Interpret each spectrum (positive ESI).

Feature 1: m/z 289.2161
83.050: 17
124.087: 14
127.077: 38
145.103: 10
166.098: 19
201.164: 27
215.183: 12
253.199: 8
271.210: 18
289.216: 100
Ion formula C19H29O2+; adduct and structure open. Retention time: 5.1 min.

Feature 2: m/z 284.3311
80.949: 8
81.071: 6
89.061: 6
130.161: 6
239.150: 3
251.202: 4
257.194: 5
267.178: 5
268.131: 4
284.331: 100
Ion formula probably C19H42N+. Retention time: 5.2 min.

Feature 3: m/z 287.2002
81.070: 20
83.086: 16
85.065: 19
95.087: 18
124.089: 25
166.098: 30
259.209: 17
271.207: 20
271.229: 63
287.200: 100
Ion formula C19H27O2+; adduct and structure open. Possibly formed in the source. Retention time: 5.3 min.

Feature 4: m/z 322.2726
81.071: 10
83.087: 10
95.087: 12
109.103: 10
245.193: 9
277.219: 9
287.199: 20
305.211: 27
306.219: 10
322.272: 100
Ion formula probably C18H37NNaO2+. Another ion of the same compound would help confirm this. Retention time: 5.3 min.

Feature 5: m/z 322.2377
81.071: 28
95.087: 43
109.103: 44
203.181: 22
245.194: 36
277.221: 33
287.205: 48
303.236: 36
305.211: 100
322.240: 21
Ion formula probably C19H32NO3+. This spectrum alone may not be enough to confirm it. Retention time: 5.3 min.

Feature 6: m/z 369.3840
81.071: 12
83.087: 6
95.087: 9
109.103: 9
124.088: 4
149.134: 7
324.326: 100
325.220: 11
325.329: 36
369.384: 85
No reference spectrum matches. No formula scored well. Neutral losses: C2H7N to 324.326. Low-mass fragments fit 81.071 C6H9+. Retention time: 5.3 min.

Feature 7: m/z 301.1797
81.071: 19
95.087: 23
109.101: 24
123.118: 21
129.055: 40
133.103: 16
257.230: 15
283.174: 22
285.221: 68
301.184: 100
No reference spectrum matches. No formula scored well. Low-mass fragments fit 129.055 C6H9O3+, 109.101 C8H13+. Retention time: 5.4 min.

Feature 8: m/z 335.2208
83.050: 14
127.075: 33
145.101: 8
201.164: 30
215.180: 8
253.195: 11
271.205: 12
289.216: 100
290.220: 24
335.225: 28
Ion formula probably C20H31O4+. This spectrum alone may not be enough to confirm it. Retention time: 5.4 min.
Peak formulas, by exact mass: 83.050 = C5H7O+ | 127.075 = C7H11O2+ | 145.101 = C11H13+ | 201.164 = C15H21+ | 215.180 = C16H23+ | 253.195 = C19H25+ (CH6O4 lost) | 271.205 = C19H27O+ (CH2O2 + H2O lost) | 289.216 = C19H29O2+ (CH2O2 lost) | 335.225 = C20H31O4+ (precursor)

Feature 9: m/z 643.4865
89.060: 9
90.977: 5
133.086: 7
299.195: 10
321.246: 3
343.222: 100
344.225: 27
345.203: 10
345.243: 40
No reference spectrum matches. No formula scored well. Low-mass fragments fit 133.086 C6H13O3+, 89.060 C4H9O2+. Retention time: 5.5 min.

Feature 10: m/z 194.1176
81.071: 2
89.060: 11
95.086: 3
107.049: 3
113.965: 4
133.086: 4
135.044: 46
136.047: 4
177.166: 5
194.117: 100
Ion formula C11H16NO2+; adduct and structure open. A better scan would help confirm this. Retention time: 5.5 min.
Peak formulas, by exact mass: 95.086 = C7H11+ (C4H5NO2 lost) | 107.049 = C7H7O+ (C4H9NO lost) | 135.044 = C8H7O2+ (C3H9N lost) | 194.117 = C11H16NO2+ (precursor)

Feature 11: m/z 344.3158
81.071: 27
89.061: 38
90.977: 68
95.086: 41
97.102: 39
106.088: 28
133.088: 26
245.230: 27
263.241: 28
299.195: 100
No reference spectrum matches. No formula scored well. Low-mass fragments fit 97.102 C7H13+, 95.086 C7H11+. Retention time: 5.5 min.

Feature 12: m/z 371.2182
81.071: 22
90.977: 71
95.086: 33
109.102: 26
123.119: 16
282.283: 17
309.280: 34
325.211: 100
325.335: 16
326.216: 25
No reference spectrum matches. No formula scored well. Low-mass fragments fit 109.102 C8H13+, 95.086 C7H11+. Retention time: 5.6 min.

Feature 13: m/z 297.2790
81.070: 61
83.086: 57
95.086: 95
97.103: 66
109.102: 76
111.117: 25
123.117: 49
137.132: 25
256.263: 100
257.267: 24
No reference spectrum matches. No formula scored well. Low-mass fragments fit 137.132 C10H17+, 123.117 C9H15+, 111.117 C8H15+, 109.102 C8H13+, 95.086 C7H11+, 83.086 C6H11+, 81.070 C6H9+. Retention time: 5.7 min.

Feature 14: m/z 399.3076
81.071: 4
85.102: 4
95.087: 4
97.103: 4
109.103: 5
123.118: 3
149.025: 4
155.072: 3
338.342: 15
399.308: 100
Ion formula C21H44NaO5+; adduct and structure open. Another ion of the same compound would help confirm this. Retention time: 5.7 min.

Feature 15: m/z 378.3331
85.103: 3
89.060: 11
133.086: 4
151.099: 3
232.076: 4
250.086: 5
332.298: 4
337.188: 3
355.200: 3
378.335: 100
Ion formula C22H45NNaO2+; adduct and structure open. Another ion of the same compound would help confirm this. Retention time: 5.7 min.

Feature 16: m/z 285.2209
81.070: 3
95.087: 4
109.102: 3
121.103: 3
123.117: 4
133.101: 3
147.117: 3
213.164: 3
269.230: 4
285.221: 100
Ion formula C20H29O+; adduct and structure open. Retention time: 5.7 min.

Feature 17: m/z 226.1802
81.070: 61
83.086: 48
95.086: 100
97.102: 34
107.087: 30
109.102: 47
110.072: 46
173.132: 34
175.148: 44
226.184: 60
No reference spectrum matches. Candidate ion formulas, none certain: C13H24NO2+ (score 0.80, explains 58%). The first would be C13H23NO2 as [M+H]+. Assuming C13H24NO2+: fragment formulas: 173.132 C13H17+, 109.102 C8H13+, 97.102 C7H13+, 95.086 C7H11+, 83.086 C6H11+, 81.070 C6H9+. Retention time: 5.9 min.

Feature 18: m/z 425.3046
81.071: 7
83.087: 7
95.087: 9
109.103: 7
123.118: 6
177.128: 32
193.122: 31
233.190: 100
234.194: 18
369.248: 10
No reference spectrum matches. Candidate ion formulas, none certain: C28H41O3+ (score 0.78, explains 37%). Assuming C28H41O3+: peaks explained: 233.190 C16H25O+, 193.122 C12H17O2+, 177.128 C12H17O+, 81.071 C6H9+. Retention time: 5.9 min.

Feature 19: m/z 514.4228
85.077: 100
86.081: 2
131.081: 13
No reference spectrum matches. No formula scored well. Low-mass fragments fit 131.081 C5H11N2O2+, 85.077 C4H9N2+. Retention time: 5.9 min.

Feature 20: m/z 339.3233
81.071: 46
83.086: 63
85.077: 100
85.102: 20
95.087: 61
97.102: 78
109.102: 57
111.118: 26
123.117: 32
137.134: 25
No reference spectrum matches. No formula scored well. Low-mass fragments fit 123.117 C9H15+, 109.102 C8H13+, 97.102 C7H13+, 85.077 C4H9N2+, 83.086 C6H11+. Retention time: 6.0 min.

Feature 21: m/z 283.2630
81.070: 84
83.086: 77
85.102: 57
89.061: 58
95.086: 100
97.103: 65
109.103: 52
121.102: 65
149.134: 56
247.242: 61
Ion formula C18H35O2+; adduct and structure open. A better scan would help confirm this. Retention time: 6.1 min.

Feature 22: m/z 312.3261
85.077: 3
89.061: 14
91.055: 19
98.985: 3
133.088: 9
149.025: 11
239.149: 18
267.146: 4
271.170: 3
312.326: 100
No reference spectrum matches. No formula scored well. Low-mass fragments fit 91.055 C7H7+, 85.077 C4H9N2+. Commonly read as 91.055 (benzyl or tropylium), though other structures fit. Retention time: 6.1 min.

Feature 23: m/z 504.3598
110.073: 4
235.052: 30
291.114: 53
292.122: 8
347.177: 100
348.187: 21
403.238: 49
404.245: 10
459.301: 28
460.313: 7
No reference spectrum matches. Candidate ion formulas, none certain: C30H51NO3P+ (score 0.16, explains 77%). Retention time: 6.1 min.

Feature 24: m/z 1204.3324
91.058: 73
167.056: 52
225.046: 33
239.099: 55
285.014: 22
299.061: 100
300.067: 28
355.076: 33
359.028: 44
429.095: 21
Reads as siloxane background ion. Retention time: 6.7 min.

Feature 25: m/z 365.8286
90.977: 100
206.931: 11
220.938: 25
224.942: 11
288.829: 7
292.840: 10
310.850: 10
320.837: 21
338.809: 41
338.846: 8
Reads as inorganic or metal-containing ion. Retention time: 8.0 min.

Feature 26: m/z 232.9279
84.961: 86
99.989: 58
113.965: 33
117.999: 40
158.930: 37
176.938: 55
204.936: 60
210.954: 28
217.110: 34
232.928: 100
Reads as inorganic or metal-containing ion. Retention time: 8.2 min.

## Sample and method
Organism: Homo sapiens
Mass spectrometer: Q Exactive
Preparation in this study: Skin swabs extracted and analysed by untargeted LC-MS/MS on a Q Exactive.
Run details: material: skin swab
Study: MS Person Group 2
Tags: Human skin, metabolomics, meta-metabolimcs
